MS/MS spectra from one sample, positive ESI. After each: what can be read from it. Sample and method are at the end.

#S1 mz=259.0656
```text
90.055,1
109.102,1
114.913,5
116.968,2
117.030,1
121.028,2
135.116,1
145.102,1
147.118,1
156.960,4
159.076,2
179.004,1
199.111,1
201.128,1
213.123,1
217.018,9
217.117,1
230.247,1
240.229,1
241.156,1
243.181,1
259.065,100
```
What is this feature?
Precursor loses C3H6 to 217.018. Low-mass fragments fit 159.076 C6H11N2O3+, 109.102 C8H13+, 90.055 C3H8NO2+. No formula scored well. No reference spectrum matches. Eluted at 4766 s.

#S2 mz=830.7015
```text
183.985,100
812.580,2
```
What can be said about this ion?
Ion formula probably C48H97NO7P+. This scan alone may not settle the call. Much of the strong signal is not assigned to this ion. Eluted at 4778 s.

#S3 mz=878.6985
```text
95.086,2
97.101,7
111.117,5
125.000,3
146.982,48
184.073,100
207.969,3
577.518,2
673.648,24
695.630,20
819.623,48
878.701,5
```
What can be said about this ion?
Precursor loses C3H9N to 819.623. Low-mass fragments fit 111.117 C8H15+, 97.101 C7H13+. No formula scored well. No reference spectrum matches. Eluted at 4799 s.

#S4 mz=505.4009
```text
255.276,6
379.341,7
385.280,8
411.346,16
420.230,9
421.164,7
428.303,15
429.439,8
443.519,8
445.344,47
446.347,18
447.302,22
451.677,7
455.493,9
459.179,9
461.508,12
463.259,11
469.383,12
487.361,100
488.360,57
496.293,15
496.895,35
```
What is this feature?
Ion formula probably C30H53N2O4+. This scan alone may not settle the call. Eluted at 4806 s.

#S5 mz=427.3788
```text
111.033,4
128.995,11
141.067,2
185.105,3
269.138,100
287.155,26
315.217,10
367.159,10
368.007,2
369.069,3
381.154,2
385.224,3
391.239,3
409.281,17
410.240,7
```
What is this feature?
Ion formula C26H51O4+; adduct and structure open. This scan alone may not settle the call. Much of the strong signal is not assigned to this ion. Eluted at 4807 s.

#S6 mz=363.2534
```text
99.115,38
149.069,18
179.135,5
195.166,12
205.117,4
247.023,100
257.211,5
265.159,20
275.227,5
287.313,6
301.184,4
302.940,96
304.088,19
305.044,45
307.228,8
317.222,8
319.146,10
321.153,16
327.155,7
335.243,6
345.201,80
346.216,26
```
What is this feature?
Ion formula probably C22H35O4+. Much of the strong signal is not assigned to this ion. Eluted at 4808 s.

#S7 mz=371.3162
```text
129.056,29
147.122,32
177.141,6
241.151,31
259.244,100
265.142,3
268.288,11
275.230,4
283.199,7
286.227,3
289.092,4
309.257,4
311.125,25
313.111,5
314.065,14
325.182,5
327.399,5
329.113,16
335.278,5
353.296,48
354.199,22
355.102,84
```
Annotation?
Ion formula probably C22H43O4+. Much of the strong signal is not assigned to this ion. Eluted at 4817 s.

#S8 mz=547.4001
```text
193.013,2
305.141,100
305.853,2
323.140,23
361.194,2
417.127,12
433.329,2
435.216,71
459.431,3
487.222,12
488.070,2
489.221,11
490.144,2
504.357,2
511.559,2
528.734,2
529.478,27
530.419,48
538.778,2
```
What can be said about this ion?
Ion formula C33H55O6+; adduct and structure open. This scan alone may not settle the call. Much of the strong signal is not assigned to this ion. Eluted at 4822 s.

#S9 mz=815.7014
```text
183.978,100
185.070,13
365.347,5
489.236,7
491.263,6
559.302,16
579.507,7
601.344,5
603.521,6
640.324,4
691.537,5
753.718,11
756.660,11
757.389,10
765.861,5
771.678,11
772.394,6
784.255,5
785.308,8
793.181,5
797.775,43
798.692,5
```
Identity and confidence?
Ion formula probably C47H96N2O6P+. Eluted at 4825 s.

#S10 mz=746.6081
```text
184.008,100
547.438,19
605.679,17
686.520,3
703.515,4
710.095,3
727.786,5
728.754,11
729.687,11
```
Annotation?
Ion formula probably C42H85NO7P+. Eluted at 4829 s.

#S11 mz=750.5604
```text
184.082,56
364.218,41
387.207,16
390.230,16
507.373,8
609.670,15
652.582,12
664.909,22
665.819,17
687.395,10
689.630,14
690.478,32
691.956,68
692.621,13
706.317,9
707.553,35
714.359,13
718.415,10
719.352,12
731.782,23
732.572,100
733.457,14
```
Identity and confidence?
Precursor loses HNCO to 707.553, H3PO4 to 652.582. No formula scored well. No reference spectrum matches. Eluted at 4840 s.

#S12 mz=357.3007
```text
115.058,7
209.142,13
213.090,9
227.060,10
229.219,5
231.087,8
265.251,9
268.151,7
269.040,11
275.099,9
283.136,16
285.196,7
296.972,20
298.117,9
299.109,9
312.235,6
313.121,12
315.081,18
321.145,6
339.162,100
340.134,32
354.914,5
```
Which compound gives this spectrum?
Ion formula probably C21H41O4+. This scan alone may not settle the call. Eluted at 4847 s.

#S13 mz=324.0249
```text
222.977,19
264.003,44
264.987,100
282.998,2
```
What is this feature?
Precursor loses C2H4O2 to 264.003. Ranked ion formulas (unconfirmed): C11H12NNaO7P+ 0.24; C6H16NO10P2+ 0.09. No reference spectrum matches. Eluted at 4851 s.

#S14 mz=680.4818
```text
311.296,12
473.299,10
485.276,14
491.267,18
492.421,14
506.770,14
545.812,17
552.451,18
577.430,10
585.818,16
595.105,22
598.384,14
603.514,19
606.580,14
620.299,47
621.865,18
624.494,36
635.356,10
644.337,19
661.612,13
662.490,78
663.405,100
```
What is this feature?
Ion formula probably C42H67NO4P+. This ion alone may not settle the call. Eluted at 4877 s.

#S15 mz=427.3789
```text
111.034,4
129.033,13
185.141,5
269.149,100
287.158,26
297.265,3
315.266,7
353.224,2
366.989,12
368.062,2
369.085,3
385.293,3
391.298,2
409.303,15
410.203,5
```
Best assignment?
Ion formula C26H51O4+; adduct and structure open. This scan alone may not settle the call. Much of the strong signal is not assigned to this ion. Eluted at 4881 s.

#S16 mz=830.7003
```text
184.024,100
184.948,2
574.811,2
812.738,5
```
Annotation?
Ion formula probably C48H97NO7P+. Eluted at 4906 s.

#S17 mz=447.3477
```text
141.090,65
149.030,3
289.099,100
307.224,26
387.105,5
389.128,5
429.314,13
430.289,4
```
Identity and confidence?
Ion formula probably C28H47O4+. This scan alone may not settle the call. Eluted at 4914 s.

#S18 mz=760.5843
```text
184.002,100 (C3H7NO6P+)
281.021,7
282.030,3
283.020,2
429.088,3
430.170,2
431.074,3
503.309,2
504.277,4
505.200,5
547.299,9
619.658,4
700.141,5
700.826,3
701.807,6
702.870,3
742.546,15
743.444,10
751.733,2
```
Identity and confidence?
A weak lead: PC 34:1, C42H82NO8P, [M+H]+. Eluted at 4919 s.

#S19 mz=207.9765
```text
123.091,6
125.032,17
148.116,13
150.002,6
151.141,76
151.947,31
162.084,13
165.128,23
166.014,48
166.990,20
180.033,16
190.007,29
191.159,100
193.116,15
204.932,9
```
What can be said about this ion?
No formula scored well. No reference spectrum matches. Eluted at 4935 s.

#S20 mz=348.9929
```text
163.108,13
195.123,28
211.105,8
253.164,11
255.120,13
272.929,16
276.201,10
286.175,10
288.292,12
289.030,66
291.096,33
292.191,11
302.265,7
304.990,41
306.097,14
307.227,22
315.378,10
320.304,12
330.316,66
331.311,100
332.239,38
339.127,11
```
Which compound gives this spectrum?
Likely inorganic or metal-containing ion. This scan alone may not settle the call. Eluted at 4943 s.

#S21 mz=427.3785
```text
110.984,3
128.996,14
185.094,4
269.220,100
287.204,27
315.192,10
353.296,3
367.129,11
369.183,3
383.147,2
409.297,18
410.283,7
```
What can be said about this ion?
Ion formula C26H51O4+; adduct and structure open. This scan alone may not settle the call. Much of the strong signal is not assigned to this ion. Eluted at 4954 s.

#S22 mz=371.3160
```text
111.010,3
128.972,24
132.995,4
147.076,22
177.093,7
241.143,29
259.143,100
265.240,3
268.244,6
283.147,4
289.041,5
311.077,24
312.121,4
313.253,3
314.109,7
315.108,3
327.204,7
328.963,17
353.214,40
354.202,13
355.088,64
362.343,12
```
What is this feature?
Ion formula C22H43O4+; adduct and structure open. This scan alone may not settle the call. Much of the strong signal is not assigned to this ion. Eluted at 4967 s.

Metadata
Organism: Homo sapiens
Acquired on: LTQ Orbitrap Velos
Treatment: mock infection
Strain: Calu-3
Method: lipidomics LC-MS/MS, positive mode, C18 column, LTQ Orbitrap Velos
Material: cultured lung cells, lipid extract
Extract: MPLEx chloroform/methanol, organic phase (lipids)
Time: 12 h
Study: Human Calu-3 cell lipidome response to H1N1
